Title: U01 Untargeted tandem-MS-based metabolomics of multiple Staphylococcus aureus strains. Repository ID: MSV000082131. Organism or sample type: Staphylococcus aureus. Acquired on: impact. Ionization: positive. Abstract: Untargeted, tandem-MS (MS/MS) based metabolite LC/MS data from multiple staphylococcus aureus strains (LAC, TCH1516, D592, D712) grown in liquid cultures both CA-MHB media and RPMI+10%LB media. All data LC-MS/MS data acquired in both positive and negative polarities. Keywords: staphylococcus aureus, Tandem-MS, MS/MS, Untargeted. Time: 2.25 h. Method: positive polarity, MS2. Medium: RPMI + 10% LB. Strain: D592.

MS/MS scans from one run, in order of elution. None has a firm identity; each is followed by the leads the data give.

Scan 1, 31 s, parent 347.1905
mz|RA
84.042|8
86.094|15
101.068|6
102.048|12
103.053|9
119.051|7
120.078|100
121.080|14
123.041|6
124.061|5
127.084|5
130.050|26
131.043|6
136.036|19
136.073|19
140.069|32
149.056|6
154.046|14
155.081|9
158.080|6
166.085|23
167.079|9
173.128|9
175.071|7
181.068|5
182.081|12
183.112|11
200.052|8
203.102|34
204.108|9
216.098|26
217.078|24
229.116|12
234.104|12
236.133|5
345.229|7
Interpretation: C14H27N4O6+; most likely C14H26N4O6 as [M+H]+. No structure assigned. This scan alone may not settle the call.

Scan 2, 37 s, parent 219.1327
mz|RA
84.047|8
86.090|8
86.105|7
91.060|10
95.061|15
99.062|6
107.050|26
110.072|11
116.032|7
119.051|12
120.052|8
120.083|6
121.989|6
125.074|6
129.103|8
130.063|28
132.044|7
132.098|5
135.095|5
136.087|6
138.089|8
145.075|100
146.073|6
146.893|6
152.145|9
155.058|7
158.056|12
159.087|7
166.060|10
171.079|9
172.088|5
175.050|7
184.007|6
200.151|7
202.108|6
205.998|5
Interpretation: Composition C9H19N2O4+; not identified further. This scan alone may not settle the call.

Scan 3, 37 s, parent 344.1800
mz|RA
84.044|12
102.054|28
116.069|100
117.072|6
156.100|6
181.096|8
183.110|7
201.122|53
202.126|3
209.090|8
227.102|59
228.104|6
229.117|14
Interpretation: Fragments: 229.117 C10H17N2O4+, 227.102 C10H15N2O4+, 201.122 C9H17N2O3+, 116.069 C5H10NO2+, 102.054 C4H8NO2+, 84.044 C4H6NO+. [M+H]+ of C15H25N3O6; a weak lead is Glu-Val-Pro, CC(C)C(NC(=O)C(N)CCC(=O)O)C(=O)N1CCCC1C(=O)O or something close to it.
Possible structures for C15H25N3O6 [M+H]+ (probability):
  Glu-Val-Pro, CC(C)C(NC(=O)C(N)CCC(=O)O)C(=O)N1CCCC1C(=O)O (0.56)
  other (0.44)

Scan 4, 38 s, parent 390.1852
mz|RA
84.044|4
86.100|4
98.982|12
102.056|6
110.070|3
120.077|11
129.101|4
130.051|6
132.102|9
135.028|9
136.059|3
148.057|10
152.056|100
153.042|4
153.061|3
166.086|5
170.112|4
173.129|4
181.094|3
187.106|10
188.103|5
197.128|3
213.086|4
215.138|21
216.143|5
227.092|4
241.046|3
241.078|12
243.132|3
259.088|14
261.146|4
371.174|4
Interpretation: Peaks explained: 215.138 C10H19N2O3+, 152.056 C4H10NO5+. Ion formula probably C16H28N3O8+.

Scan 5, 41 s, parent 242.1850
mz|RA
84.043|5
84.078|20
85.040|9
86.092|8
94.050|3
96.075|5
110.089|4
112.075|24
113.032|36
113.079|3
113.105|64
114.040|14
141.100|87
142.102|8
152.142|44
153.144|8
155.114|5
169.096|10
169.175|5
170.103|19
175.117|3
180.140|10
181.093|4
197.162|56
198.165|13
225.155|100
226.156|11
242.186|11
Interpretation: Neutral losses: CH3NO to 197.162. Composition C12H24N3O2+; not identified further. This scan alone may not settle the call.

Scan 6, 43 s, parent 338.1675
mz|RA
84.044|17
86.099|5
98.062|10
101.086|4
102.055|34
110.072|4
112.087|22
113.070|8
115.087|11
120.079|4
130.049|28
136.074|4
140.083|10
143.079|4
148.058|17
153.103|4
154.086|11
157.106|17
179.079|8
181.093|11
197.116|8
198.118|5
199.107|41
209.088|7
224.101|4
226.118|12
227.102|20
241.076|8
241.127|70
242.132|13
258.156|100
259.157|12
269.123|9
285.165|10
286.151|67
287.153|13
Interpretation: Small ions: 130.049 C5H8NO3+, 115.087 C5H11N2O+, 102.055 C4H8NO2+.

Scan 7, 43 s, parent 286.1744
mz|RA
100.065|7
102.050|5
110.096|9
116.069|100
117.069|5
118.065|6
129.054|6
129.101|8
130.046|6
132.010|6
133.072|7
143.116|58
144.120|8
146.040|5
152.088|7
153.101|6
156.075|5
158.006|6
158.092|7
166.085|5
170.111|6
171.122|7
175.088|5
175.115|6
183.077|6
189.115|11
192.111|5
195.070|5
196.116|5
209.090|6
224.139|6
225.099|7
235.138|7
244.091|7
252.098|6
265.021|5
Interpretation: Fragments: 158.092 C6H12N3O2+, 143.116 C7H15N2O+, 129.101 C6H13N2O+, 110.096 C7H12N+. Ion formula probably C13H24N3O4+. Much of the strong signal is not assigned to this ion.

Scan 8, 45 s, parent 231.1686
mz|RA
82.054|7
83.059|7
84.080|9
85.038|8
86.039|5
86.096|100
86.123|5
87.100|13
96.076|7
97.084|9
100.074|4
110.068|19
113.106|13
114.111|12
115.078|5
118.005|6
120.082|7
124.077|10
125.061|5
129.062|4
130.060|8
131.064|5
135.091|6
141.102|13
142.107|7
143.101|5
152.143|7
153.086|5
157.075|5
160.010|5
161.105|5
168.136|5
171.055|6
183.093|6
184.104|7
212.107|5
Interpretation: C11H23N2O3+; most likely C11H22N2O3 as [M+H]+. No structure assigned. This scan alone may not settle the call.
